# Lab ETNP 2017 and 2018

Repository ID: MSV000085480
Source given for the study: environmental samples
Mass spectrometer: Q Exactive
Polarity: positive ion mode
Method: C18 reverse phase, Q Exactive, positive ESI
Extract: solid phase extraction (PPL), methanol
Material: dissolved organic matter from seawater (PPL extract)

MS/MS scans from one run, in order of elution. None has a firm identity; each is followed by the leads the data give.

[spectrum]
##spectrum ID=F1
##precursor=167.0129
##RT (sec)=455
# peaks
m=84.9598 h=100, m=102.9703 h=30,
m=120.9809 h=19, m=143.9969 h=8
Likely inorganic or metal-containing ion. (p = 0.80)

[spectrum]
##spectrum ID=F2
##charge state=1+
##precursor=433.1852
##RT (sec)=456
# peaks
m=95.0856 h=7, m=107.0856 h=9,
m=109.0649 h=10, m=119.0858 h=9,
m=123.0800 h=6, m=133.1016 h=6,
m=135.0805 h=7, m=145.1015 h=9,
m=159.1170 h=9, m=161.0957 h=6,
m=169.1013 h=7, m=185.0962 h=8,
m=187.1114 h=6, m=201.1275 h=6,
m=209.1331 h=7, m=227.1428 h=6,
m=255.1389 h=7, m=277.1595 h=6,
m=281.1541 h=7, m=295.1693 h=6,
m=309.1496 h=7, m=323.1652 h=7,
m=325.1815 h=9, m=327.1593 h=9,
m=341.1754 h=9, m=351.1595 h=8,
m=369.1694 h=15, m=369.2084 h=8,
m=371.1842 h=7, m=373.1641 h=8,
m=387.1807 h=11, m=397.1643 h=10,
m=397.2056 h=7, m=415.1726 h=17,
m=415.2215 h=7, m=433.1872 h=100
Ion C23H29O8+, likely [M+H]+ of C23H28O8; structure open. (p = 0.73).
Annotated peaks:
  95.0856 C7H11+
  107.0856 C8H11+
  109.0649 C7H9O+
  119.0858 C9H11+
  123.0800 C8H11O+
  133.1016 C10H13+
  135.0805 C9H11O+
  145.1015 C11H13+
  159.1170 C12H15+
  161.0957 C11H13O+
  169.1013 C13H13+
  185.0962 C13H13O+
  187.1114 C13H15O+
  201.1275 C14H17O+
  209.1331 C16H17+
  227.1428 C16H19O+
  255.1389 C17H19O2+ (loss of C6H10O6)
  277.1595 C20H21O+ (loss of C3H8O7)
  281.1541 C19H21O2+ (loss of C4H8O6)
  295.1693 C20H23O2+ (loss of C3H6O6)
  309.1496 C20H21O3+ (loss of C3H8O5)
  323.1652 C21H23O3+ (loss of C2H6O5)
  327.1593 C20H23O4+ (loss of C3H6O4)
  341.1754 C21H25O4+ (loss of C2H4O4)
  351.1595 C22H23O4+ (loss of CH6O4)
  369.1694 C22H25O5+ (loss of CH2O2 + H2O)
  373.1641 C21H25O6+ (loss of C2H4O2)
  387.1807 C22H27O6+ (loss of CH2O2)
  397.1643 C23H25O6+ (loss of 2 H2O)
  433.1872 C23H29O8+ precursor

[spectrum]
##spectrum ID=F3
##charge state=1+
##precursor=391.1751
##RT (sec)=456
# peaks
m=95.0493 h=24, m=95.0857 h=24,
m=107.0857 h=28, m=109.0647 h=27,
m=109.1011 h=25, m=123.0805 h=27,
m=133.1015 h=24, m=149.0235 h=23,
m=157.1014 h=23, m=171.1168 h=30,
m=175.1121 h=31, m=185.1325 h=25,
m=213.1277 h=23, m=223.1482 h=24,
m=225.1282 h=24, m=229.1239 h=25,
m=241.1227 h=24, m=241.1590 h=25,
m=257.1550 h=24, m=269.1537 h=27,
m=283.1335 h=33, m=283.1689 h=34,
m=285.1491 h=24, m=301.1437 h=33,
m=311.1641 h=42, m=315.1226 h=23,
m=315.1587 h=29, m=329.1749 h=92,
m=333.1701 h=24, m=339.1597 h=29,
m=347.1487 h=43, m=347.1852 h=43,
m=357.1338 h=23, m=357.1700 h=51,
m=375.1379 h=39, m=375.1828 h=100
Ion formula probably C21H27O7+. (p = 0.75).
Annotated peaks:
  95.0493 C6H7O+
  95.0857 C7H11+
  107.0857 C8H11+
  109.0647 C7H9O+
  109.1011 C8H13+
  123.0805 C8H11O+
  133.1015 C10H13+
  149.0235 C8H5O3+
  157.1014 C12H13+
  171.1168 C13H15+
  175.1121 C12H15O+
  185.1325 C14H17+
  213.1277 C15H17O+ (loss of C6H10O6)
  223.1482 C17H19+ (loss of C4H8O7)
  225.1282 C16H17O+ (loss of C5H10O6)
  241.1227 C16H17O2+ (loss of C5H10O5)
  241.1590 C17H21O+ (loss of C4H6O6)
  269.1537 C18H21O2+ (loss of C3H6O5)
  283.1335 C18H19O3+ (loss of C3H8O4)
  283.1689 C19H23O2+ (loss of C2H4O5)
  285.1491 C18H21O3+ (loss of C3H6O4)
  301.1437 C18H21O4+ (loss of C3H6O3)
  311.1641 C20H23O3+ (loss of CH4O4)
  315.1226 C18H19O5+ (loss of C3H8O2)
  315.1587 C19H23O4+ (loss of C2H4O3)
  329.1749 C20H25O4+ (loss of CH2O3)
  333.1701 C19H25O5+ (loss of C2H2O2)
  347.1487 C19H23O6+ (loss of C2H4O)
  347.1852 C20H27O5+ (loss of CO2)
  357.1338 C20H21O6+ (loss of CH6O)

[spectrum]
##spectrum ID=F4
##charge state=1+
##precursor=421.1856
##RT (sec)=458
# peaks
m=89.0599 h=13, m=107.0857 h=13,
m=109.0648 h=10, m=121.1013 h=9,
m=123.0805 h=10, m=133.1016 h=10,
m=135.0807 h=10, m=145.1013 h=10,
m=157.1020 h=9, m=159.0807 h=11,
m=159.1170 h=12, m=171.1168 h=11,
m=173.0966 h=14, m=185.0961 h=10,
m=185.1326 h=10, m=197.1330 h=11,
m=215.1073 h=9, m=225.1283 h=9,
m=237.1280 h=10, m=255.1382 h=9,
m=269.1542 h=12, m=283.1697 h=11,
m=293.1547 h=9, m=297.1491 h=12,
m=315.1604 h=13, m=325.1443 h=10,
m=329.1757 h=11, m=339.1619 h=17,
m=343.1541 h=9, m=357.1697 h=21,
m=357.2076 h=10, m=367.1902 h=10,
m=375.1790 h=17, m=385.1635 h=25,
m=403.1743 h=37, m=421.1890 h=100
Mass differences fit H2O to 403.1743, CH2O2 + H2O to 357.1697. Small ions: 171.1168 C13H15+, 159.1170 C12H15+, 145.1013 C11H13+, 135.0807 C9H11O+, 133.1016 C10H13+, 123.0805 C8H11O+, 121.1013 C9H13+, 109.0648 C7H9O+, 107.0857 C8H11+, 89.0599 C4H9O2+. Possible markers: 89.0599 (polyethylene glycol unit).

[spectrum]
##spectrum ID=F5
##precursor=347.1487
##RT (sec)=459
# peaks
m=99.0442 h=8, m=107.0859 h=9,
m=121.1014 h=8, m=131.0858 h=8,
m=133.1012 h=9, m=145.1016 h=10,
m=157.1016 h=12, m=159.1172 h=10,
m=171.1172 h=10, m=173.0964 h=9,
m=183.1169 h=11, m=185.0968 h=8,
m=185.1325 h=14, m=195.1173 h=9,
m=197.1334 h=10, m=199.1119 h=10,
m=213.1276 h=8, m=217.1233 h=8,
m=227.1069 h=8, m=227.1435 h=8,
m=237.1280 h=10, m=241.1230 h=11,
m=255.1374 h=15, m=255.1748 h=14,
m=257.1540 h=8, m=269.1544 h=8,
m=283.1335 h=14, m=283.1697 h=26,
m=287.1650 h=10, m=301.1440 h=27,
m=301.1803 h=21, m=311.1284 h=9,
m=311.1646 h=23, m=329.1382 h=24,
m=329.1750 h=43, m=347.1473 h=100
Ion C19H23O6+, likely [M+H]+ of C19H22O6; structure open. (p = 0.75).
Possible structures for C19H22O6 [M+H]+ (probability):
  0.17 Gibberellic acid, C=C1CC23CC1(O)CCC2C12C=CC(O)C(C)(C(=O)O1)C2C3C(=O)O
  0.06 Ponalactone A, CC(C)C1OC(=O)C=C2C1=CC1OC(=O)C3(C)C(O)C4OC4C2(C)C13
  0.77 something else
Annotated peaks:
  99.0442 C5H7O2+
  107.0859 C8H11+
  121.1014 C9H13+
  131.0858 C10H11+
  133.1012 C10H13+
  145.1016 C11H13+
  157.1016 C12H13+ (loss of C7H10O6)
  159.1172 C12H15+ (loss of C7H8O6)
  171.1172 C13H15+ (loss of C6H8O6)
  173.0964 C12H13O+ (loss of C7H10O5)
  183.1169 C14H15+ (loss of C5H8O6)
  185.0968 C13H13O+ (loss of C6H10O5)
  185.1325 C14H17+ (loss of C5H6O6)
  195.1173 C15H15+ (loss of C4H8O6)
  197.1334 C15H17+ (loss of C4H6O6)
  199.1119 C14H15O+ (loss of C5H8O5)
  213.1276 C15H17O+ (loss of C4H6O5)
  217.1233 C14H17O2+ (loss of C5H6O4)
  227.1069 C15H15O2+ (loss of C4H8O4)
  227.1435 C16H19O+ (loss of C3H4O5)
  237.1280 C17H17O+ (loss of C2H6O5)
  241.1230 C16H17O2+ (loss of C3H6O4)
  255.1374 C17H19O2+ (loss of C2H4O4)
  257.1540 C17H21O2+ (loss of C2H2O4)
  269.1544 C18H21O2+ (loss of CH2O4)
  283.1335 C18H19O3+ (loss of CH2O2 + H2O)
  301.1440 C18H21O4+ (loss of CH2O2)
  311.1284 C19H19O4+ (loss of 2 H2O)
  329.1382 C19H21O5+ (loss of H2O)
  347.1473 C19H23O6+ precursor

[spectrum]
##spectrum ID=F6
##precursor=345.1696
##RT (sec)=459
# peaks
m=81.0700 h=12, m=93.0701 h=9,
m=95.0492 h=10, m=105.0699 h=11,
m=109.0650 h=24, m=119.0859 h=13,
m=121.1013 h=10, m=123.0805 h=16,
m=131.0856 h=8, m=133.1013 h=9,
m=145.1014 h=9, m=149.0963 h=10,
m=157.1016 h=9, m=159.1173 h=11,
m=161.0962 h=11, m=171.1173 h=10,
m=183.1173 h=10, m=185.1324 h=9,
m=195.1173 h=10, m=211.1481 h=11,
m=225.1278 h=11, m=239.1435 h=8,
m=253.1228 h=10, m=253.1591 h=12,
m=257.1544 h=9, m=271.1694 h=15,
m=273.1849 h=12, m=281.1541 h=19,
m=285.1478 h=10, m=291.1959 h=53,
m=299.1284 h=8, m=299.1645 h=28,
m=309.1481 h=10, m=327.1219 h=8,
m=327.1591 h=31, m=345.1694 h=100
The ion is C20H25O5+. (p = 1.00).
Annotated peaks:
  81.0700 C6H9+
  93.0701 C7H9+
  95.0492 C6H7O+
  105.0699 C8H9+
  109.0650 C7H9O+
  119.0859 C9H11+
  121.1013 C9H13+
  123.0805 C8H11O+
  131.0856 C10H11+
  133.1013 C10H13+
  145.1014 C11H13+
  149.0963 C10H13O+ (loss of C10H12O4)
  157.1016 C12H13+ (loss of C8H12O5)
  159.1173 C12H15+ (loss of C8H10O5)
  161.0962 C11H13O+ (loss of C9H12O4)
  171.1173 C13H15+ (loss of C7H10O5)
  183.1173 C14H15+ (loss of C6H10O5)
  185.1324 C14H17+ (loss of C6H8O5)
  195.1173 C15H15+ (loss of C5H10O5)
  211.1481 C16H19+ (loss of C4H6O5)
  225.1278 C16H17O+ (loss of C4H8O4)
  239.1435 C17H19O+ (loss of C3H6O4)
  253.1228 C17H17O2+ (loss of C3H8O3)
  253.1591 C18H21O+ (loss of C2H4O4)
  257.1544 C17H21O2+ (loss of C3H4O3)
  271.1694 C18H23O2+ (loss of C2H2O3)
  273.1849 C18H25O2+ (loss of C2O3)
  281.1541 C19H21O2+ (loss of CH2O2 + H2O)
  299.1284 C18H19O4+ (loss of C2H6O)
  299.1645 C19H23O3+ (loss of CH2O2)
  309.1481 C20H21O3+ (loss of 2 H2O)
  327.1591 C20H23O4+ (loss of H2O)
  345.1694 C20H25O5+ precursor

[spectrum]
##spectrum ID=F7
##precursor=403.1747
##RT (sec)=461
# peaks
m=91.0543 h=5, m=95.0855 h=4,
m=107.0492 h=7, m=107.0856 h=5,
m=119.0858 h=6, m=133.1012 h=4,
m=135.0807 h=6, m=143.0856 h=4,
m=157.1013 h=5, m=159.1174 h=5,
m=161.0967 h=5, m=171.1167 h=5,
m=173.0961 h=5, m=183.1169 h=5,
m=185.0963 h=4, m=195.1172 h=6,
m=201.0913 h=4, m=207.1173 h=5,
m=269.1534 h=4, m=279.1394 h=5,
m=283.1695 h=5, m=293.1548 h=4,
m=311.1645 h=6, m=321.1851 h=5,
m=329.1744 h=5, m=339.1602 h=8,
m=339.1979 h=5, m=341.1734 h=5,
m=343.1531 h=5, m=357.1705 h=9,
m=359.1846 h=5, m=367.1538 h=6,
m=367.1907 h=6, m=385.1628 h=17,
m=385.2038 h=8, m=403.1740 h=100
Ion formula probably C22H27O7+. (p = 0.70).
Annotated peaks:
  91.0543 C7H7+
  95.0855 C7H11+
  107.0492 C7H7O+
  107.0856 C8H11+
  119.0858 C9H11+
  133.1012 C10H13+
  135.0807 C9H11O+
  143.0856 C11H11+
  157.1013 C12H13+
  159.1174 C12H15+
  161.0967 C11H13O+
  171.1167 C13H15+
  173.0961 C12H13O+
  183.1169 C14H15+
  185.0963 C13H13O+
  195.1172 C15H15+
  201.0913 C13H13O2+
  207.1173 C16H15+ (loss of C6H12O7)
  269.1534 C18H21O2+ (loss of C4H6O5)
  283.1695 C19H23O2+ (loss of C3H4O5)
  293.1548 C20H21O2+ (loss of C2H6O5)
  311.1645 C20H23O3+ (loss of C2H4O4)
  329.1744 C20H25O4+ (loss of C2H2O3)
  339.1602 C21H23O4+ (loss of CH2O2 + H2O)
  357.1705 C21H25O5+ (loss of CH2O2)
  359.1846 C21H27O5+ (loss of CO2)
  367.1538 C22H23O5+ (loss of 2 H2O)
  403.1740 C22H27O7+ precursor

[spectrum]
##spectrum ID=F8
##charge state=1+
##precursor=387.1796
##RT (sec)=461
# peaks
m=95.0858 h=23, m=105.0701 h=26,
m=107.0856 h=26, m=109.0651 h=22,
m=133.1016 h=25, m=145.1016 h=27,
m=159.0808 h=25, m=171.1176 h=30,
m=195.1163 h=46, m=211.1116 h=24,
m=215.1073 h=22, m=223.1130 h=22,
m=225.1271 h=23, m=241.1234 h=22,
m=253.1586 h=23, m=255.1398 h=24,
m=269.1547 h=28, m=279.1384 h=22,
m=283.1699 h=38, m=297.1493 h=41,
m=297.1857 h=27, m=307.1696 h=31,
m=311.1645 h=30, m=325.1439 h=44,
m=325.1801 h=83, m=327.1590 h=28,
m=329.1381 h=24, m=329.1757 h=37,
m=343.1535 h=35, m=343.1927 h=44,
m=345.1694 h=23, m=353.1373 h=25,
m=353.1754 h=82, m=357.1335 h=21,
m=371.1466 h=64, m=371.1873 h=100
Ion formula probably C22H27O6+. This scan alone may not settle the call. (p = 0.59).
Annotated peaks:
  95.0858 C7H11+
  105.0701 C8H9+
  107.0856 C8H11+
  109.0651 C7H9O+
  133.1016 C10H13+
  145.1016 C11H13+
  159.0808 C11H11O+
  171.1176 C13H15+
  195.1163 C15H15+ (loss of C7H12O6)
  211.1116 C15H15O+ (loss of C7H12O5)
  215.1073 C14H15O2+ (loss of C8H12O4)
  225.1271 C16H17O+ (loss of C6H10O5)
  241.1234 C16H17O2+ (loss of C6H10O4)
  253.1586 C18H21O+ (loss of C4H6O5)
  269.1547 C18H21O2+ (loss of C4H6O4)
  279.1384 C19H19O2+ (loss of C3H8O4)
  283.1699 C19H23O2+ (loss of C3H4O4)
  297.1493 C19H21O3+ (loss of C3H6O3)
  297.1857 C20H25O2+ (loss of C2H2O4)
  307.1696 C21H23O2+ (loss of CH4O4)
  311.1645 C20H23O3+ (loss of C2H4O3)
  325.1439 C20H21O4+ (loss of C2H6O2)
  325.1801 C21H25O3+ (loss of CH2O3)
  327.1590 C20H23O4+ (loss of C2H4O2)
  329.1381 C19H21O5+ (loss of C3H6O)
  329.1757 C20H25O4+ (loss of C2H2O2)
  343.1535 C20H23O5+ (loss of C2H4O)
  345.1694 C20H25O5+ (loss of C2H2O)
  357.1335 C20H21O6+ (loss of C2H6)

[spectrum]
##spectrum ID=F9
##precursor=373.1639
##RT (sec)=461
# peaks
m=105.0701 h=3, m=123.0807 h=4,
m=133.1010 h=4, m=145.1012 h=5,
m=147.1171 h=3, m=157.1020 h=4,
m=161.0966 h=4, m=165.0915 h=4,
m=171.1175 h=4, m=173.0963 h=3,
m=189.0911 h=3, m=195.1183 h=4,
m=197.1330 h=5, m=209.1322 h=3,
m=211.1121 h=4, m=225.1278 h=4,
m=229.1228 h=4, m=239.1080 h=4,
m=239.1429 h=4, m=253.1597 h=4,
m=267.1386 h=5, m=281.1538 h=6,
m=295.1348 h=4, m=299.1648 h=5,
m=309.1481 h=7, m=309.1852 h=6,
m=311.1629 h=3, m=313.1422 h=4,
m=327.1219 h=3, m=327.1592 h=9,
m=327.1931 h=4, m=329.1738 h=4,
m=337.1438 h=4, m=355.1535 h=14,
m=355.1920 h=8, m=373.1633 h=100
Mass differences fit H2O to 355.1535, CH2O2 to 327.1592, CH2O2 + H2O to 309.1481, C2H2O3 to 299.1648. Small ions: 171.1175 C13H15+, 165.0915 C10H13O2+, 147.1171 C11H15+, 145.1012 C11H13+, 133.1010 C10H13+, 123.0807 C8H11O+, 105.0701 C8H9+.

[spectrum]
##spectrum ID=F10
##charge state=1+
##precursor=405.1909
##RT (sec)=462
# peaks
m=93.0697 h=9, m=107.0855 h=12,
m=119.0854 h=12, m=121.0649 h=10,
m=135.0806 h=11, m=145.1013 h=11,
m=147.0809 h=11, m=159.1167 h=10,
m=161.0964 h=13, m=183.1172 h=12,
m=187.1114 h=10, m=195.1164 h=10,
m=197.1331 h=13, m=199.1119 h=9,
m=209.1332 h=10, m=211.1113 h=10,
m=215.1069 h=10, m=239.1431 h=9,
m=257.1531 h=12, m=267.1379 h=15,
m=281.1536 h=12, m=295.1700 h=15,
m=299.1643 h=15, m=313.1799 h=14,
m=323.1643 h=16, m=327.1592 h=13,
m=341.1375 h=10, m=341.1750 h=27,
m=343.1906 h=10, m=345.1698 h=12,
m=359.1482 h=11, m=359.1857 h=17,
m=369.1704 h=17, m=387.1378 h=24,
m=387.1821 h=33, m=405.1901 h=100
Ion C22H29O7+, likely [M+H]+ of C22H28O7; structure open. (p = 0.85).
Annotated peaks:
  93.0697 C7H9+
  107.0855 C8H11+
  119.0854 C9H11+
  121.0649 C8H9O+
  135.0806 C9H11O+
  145.1013 C11H13+
  147.0809 C10H11O+
  159.1167 C12H15+
  161.0964 C11H13O+
  183.1172 C14H15+
  187.1114 C13H15O+
  195.1164 C15H15+
  197.1331 C15H17+
  199.1119 C14H15O+
  209.1332 C16H17+ (loss of C6H12O7)
  211.1113 C15H15O+ (loss of C7H14O6)
  215.1069 C14H15O2+ (loss of C8H14O5)
  239.1431 C17H19O+ (loss of C5H10O6)
  257.1531 C17H21O2+ (loss of C5H8O5)
  267.1379 C18H19O2+ (loss of C4H10O5)
  281.1536 C19H21O2+ (loss of C3H8O5)
  295.1700 C20H23O2+ (loss of C2H6O5)
  299.1643 C19H23O3+ (loss of C3H6O4)
  313.1799 C20H25O3+ (loss of C2H4O4)
  323.1643 C21H23O3+ (loss of CH6O4)
  327.1592 C20H23O4+ (loss of C2H6O3)
  341.1750 C21H25O4+ (loss of CH2O2 + H2O)
  343.1906 C21H27O4+ (loss of CH2O3)
  345.1698 C20H25O5+ (loss of C2H4O2)
  359.1482 C20H23O6+ (loss of C2H6O)
  359.1857 C21H27O5+ (loss of CH2O2)
  369.1704 C22H25O5+ (loss of 2 H2O)
  405.1901 C22H29O7+ precursor

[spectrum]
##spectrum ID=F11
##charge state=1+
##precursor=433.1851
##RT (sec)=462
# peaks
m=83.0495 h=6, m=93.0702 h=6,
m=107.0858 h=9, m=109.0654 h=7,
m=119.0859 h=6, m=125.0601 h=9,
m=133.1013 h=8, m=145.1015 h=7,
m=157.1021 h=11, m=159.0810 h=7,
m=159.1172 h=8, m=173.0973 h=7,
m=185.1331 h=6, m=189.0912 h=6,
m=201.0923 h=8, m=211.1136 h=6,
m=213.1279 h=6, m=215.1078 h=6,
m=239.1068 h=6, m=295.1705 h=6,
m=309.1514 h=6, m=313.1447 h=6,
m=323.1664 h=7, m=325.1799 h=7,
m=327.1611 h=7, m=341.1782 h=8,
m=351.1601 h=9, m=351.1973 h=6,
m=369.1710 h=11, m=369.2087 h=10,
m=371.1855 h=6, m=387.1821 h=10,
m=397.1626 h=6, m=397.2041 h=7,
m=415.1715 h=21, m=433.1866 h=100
Ion formula probably C23H29O8+. (p = 0.58).
Annotated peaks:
  83.0495 C5H7O+
  93.0702 C7H9+
  107.0858 C8H11+
  109.0654 C7H9O+
  119.0859 C9H11+
  125.0601 C7H9O2+
  133.1013 C10H13+
  145.1015 C11H13+
  157.1021 C12H13+
  159.0810 C11H11O+
  159.1172 C12H15+
  185.1331 C14H17+
  189.0912 C12H13O2+
  213.1279 C15H17O+
  215.1078 C14H15O2+
  239.1068 C16H15O2+ (loss of C7H14O6)
  295.1705 C20H23O2+ (loss of C3H6O6)
  313.1447 C19H21O4+ (loss of C4H8O4)
  325.1799 C21H25O3+ (loss of C2H4O5)
  351.1601 C22H23O4+ (loss of CH6O4)
  369.1710 C22H25O5+ (loss of CH2O2 + H2O)
  371.1855 C22H27O5+ (loss of CH2O3)
  433.1866 C23H29O8+ precursor

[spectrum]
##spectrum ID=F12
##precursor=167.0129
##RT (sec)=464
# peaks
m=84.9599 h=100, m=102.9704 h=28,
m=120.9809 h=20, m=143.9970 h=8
Likely inorganic or metal-containing ion. (p = 0.80)

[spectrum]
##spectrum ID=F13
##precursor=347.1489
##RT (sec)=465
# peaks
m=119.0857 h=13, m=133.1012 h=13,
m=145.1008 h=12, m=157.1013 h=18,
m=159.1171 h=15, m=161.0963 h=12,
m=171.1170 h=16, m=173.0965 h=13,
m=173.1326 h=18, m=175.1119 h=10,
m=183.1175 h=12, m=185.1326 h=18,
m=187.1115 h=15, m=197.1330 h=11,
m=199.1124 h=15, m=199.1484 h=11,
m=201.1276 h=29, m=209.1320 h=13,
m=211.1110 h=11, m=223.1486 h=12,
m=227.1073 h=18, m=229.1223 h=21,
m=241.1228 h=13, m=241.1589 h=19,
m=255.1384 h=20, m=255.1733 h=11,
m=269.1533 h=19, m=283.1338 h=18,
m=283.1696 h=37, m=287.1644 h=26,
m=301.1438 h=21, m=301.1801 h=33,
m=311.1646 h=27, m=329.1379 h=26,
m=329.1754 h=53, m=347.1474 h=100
Ion C19H23O6+, likely [M+H]+ of C19H22O6; structure open. (p = 0.92).
Annotated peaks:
  119.0857 C9H11+
  133.1012 C10H13+
  145.1008 C11H13+
  157.1013 C12H13+ (loss of C7H10O6)
  159.1171 C12H15+ (loss of C7H8O6)
  161.0963 C11H13O+ (loss of C8H10O5)
  171.1170 C13H15+ (loss of C6H8O6)
  173.0965 C12H13O+ (loss of C7H10O5)
  173.1326 C13H17+ (loss of C6H6O6)
  175.1119 C12H15O+ (loss of C7H8O5)
  183.1175 C14H15+ (loss of C5H8O6)
  185.1326 C14H17+ (loss of C5H6O6)
  187.1115 C13H15O+ (loss of C6H8O5)
  197.1330 C15H17+ (loss of C4H6O6)
  199.1124 C14H15O+ (loss of C5H8O5)
  199.1484 C15H19+ (loss of C4H4O6)
  201.1276 C14H17O+ (loss of C5H6O5)
  209.1320 C16H17+ (loss of C3H6O6)
  211.1110 C15H15O+ (loss of C4H8O5)
  223.1486 C17H19+ (loss of C2H4O6)
  227.1073 C15H15O2+ (loss of C4H8O4)
  229.1223 C15H17O2+ (loss of C4H6O4)
  241.1228 C16H17O2+ (loss of C3H6O4)
  241.1589 C17H21O+ (loss of C2H2O5)
  255.1384 C17H19O2+ (loss of C2H4O4)
  269.1533 C18H21O2+ (loss of CH2O4)
  283.1338 C18H19O3+ (loss of CH2O2 + H2O)
  301.1438 C18H21O4+ (loss of CH2O2)
  329.1379 C19H21O5+ (loss of H2O)
  347.1474 C19H23O6+ precursor

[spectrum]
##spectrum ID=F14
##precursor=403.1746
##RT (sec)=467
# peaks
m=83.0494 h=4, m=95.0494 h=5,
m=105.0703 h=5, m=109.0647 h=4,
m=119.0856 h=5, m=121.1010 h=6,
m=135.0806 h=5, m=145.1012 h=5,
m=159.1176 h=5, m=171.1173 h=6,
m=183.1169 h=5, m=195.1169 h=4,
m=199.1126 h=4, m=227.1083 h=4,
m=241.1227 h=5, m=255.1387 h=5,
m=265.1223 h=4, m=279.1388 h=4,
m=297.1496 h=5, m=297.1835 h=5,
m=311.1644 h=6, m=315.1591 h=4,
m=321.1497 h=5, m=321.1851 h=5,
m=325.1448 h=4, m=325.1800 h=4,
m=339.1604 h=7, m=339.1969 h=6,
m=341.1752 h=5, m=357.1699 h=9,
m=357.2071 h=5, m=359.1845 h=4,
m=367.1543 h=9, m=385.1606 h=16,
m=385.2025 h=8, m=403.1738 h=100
Ion formula probably C22H27O7+. This scan alone may not settle the call. (p = 0.80).
Annotated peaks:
  83.0494 C5H7O+
  95.0494 C6H7O+
  105.0703 C8H9+
  109.0647 C7H9O+
  119.0856 C9H11+
  121.1010 C9H13+
  135.0806 C9H11O+
  145.1012 C11H13+
  159.1176 C12H15+
  171.1173 C13H15+
  183.1169 C14H15+
  195.1169 C15H15+
  199.1126 C14H15O+
  241.1227 C16H17O2+ (loss of C6H10O5)
  255.1387 C17H19O2+ (loss of C5H8O5)
  265.1223 C18H17O2+ (loss of C4H10O5)
  279.1388 C19H19O2+ (loss of C3H8O5)
  297.1496 C19H21O3+ (loss of C3H6O4)
  311.1644 C20H23O3+ (loss of C2H4O4)
  315.1591 C19H23O4+ (loss of C3H4O3)
  321.1497 C21H21O3+ (loss of CH6O4)
  325.1448 C20H21O4+ (loss of C2H6O3)
  325.1800 C21H25O3+ (loss of CH2O4)
  339.1604 C21H23O4+ (loss of CH2O2 + H2O)
  341.1752 C21H25O4+ (loss of CH2O3)
  357.1699 C21H25O5+ (loss of CH2O2)
  359.1845 C21H27O5+ (loss of CO2)
  367.1543 C22H23O5+ (loss of 2 H2O)
  403.1738 C22H27O7+ precursor

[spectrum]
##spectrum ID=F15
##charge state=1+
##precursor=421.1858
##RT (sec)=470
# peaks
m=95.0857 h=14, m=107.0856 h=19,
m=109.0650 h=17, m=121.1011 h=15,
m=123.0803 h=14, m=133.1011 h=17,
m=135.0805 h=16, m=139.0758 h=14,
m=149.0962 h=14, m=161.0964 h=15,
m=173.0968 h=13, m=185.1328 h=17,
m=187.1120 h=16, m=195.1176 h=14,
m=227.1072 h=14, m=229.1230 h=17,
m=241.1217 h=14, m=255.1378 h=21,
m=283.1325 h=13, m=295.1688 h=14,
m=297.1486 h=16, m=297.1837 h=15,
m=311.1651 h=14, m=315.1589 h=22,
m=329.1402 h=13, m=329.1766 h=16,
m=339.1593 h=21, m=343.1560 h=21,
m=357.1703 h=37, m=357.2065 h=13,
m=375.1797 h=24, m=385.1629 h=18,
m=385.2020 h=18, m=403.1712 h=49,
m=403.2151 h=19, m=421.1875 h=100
Ion C22H29O8+, likely [M+H]+ of C22H28O8; structure open. (p = 0.85).
Possible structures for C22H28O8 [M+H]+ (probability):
  0.10 CC1CC12C(=O)C1=C(C(=O)C2O)C2(C)CCCC(C)(CC(=O)O)C2C(O)C1OC=O
  0.90 something else
Annotated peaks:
  95.0857 C7H11+
  107.0856 C8H11+
  109.0650 C7H9O+
  121.1011 C9H13+
  123.0803 C8H11O+
  133.1011 C10H13+
  135.0805 C9H11O+
  139.0758 C8H11O2+
  149.0962 C10H13O+
  161.0964 C11H13O+
  173.0968 C12H13O+
  185.1328 C14H17+
  187.1120 C13H15O+
  195.1176 C15H15+
  227.1072 C15H15O2+ (loss of C7H14O6)
  229.1230 C15H17O2+ (loss of C7H12O6)
  241.1217 C16H17O2+ (loss of C6H12O6)
  255.1378 C17H19O2+ (loss of C5H10O6)
  283.1325 C18H19O3+ (loss of C4H10O5)
  295.1688 C20H23O2+ (loss of C2H6O6)
  297.1486 C19H21O3+ (loss of C3H8O5)
  311.1651 C20H23O3+ (loss of C2H6O5)
  315.1589 C19H23O4+ (loss of C3H6O4)
  339.1593 C21H23O4+ (loss of CH6O4)
  357.1703 C21H25O5+ (loss of CH2O2 + H2O)
  375.1797 C21H27O6+ (loss of CH2O2)
  421.1875 C22H29O8+ precursor

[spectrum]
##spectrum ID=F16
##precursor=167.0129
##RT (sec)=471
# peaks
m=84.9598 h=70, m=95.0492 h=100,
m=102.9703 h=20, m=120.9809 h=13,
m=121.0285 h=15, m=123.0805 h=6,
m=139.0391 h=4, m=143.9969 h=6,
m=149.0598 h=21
Likely inorganic or metal-containing ion. (p = 0.80)
